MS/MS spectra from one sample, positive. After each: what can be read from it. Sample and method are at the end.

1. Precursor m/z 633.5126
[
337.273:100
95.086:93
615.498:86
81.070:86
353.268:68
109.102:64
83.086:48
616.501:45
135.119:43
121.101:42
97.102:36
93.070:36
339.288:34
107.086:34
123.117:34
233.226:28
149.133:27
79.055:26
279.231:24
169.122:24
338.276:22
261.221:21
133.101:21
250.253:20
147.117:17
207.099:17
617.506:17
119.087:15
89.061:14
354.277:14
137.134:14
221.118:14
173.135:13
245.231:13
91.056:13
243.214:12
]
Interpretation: Small ions: 169.122 C10H17O2+, 149.133 C11H17+, 147.117 C11H15+, 123.117 C9H15+, 109.102 C8H13+, 107.086 C8H11+, 97.102 C7H13+, 95.086 C7H11+, 93.070 C7H9+, 83.086 C6H11+, 81.070 C6H9+, 79.055 C6H7+. RT = 370 s

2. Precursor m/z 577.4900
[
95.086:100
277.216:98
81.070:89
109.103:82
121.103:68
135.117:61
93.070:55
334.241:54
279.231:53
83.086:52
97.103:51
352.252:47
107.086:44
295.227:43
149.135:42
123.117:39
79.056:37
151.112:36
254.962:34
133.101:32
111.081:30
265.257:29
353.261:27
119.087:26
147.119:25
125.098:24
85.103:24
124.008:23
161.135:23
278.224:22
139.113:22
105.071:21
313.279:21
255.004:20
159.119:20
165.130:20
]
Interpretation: Small ions: 151.112 C10H15O+, 123.117 C9H15+, 111.081 C7H11O+, 107.086 C8H11+, 95.086 C7H11+, 93.070 C7H9+, 83.086 C6H11+, 81.070 C6H9+. RT = 370 s

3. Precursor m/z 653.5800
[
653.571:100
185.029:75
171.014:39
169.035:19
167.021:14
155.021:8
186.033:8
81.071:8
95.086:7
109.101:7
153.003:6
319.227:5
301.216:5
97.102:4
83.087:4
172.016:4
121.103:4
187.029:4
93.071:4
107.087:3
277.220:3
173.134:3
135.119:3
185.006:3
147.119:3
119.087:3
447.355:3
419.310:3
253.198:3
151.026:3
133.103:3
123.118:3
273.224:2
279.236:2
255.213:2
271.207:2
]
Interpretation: Small ions: 109.101 C8H13+, 97.102 C7H13+, 95.086 C7H11+, 81.071 C6H9+. RT = 367 s

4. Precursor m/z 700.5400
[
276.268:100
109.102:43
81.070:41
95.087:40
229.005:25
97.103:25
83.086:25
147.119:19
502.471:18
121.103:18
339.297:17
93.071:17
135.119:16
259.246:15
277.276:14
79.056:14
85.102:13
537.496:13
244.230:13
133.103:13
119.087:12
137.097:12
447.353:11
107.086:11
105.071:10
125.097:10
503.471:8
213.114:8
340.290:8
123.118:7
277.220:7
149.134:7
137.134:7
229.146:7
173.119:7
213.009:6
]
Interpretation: Small ions: 125.097 C8H13O+, 109.102 C8H13+, 83.086 C6H11+, 81.070 C6H9+. RT = 368 s

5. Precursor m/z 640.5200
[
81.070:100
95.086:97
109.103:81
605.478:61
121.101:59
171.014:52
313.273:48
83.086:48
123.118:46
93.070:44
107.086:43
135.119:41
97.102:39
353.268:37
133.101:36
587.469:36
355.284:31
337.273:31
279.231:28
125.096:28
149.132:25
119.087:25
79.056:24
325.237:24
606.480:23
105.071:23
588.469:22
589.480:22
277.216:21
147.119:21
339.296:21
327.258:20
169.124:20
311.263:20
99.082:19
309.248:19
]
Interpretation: Small ions: 149.132 C11H17+, 125.096 C8H13O+, 107.086 C8H11+, 97.102 C7H13+, 95.086 C7H11+, 93.070 C7H9+, 83.086 C6H11+, 81.070 C6H9+. RT = 367 s

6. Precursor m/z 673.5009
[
673.500:100 C39H70NaO7+ (precursor)
319.224:20 C18H32NaO3+
375.250:9 C21H36NaO4+
320.228:5
95.086:5 C7H11+
377.265:3
81.070:3 C6H9+
109.101:3 C8H13+
83.086:3 C6H11+
376.261:3 C23H36O4+•
313.279:2
321.238:2
357.204:2 C20H30NaO4+
303.234:2
97.103:2
93.071:2
121.103:2
227.131:1
133.102:1
189.115:1
301.222:1
107.087:1
125.098:1
135.118:1
123.118:1
136.063:1
85.102:1
79.055:1
111.082:1
319.190:1 C19H27O4+
175.098:1
119.087:1
173.135:1
213.114:1
337.279:1
]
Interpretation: Tentative composition C39H70NaO7+. RT = 367 s

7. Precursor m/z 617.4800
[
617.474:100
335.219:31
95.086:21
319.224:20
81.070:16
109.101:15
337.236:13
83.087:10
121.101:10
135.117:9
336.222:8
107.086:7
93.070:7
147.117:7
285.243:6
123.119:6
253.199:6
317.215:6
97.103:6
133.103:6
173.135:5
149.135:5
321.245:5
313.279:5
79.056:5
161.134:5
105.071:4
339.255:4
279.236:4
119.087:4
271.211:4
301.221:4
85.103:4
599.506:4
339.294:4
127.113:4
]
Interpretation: Small ions: 147.117 C11H15+, 109.101 C8H13+, 107.086 C8H11+, 95.086 C7H11+, 93.070 C7H9+, 81.070 C6H9+. RT = 370 s

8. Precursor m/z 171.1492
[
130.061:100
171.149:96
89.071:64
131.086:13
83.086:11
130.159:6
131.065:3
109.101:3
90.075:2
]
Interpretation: Tentative composition C9H19N2O+. RT = 368 s

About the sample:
Species named by the depositors: Homo sapiens
Acquired on: Q Exactive
Preparation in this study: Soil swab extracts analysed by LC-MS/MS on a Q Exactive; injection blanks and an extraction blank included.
Setting: pine forest
Material: soil beneath corpse left hip
Time: 16 days since placement
Health: post rupture
Treatment: corpse decomposition
Study: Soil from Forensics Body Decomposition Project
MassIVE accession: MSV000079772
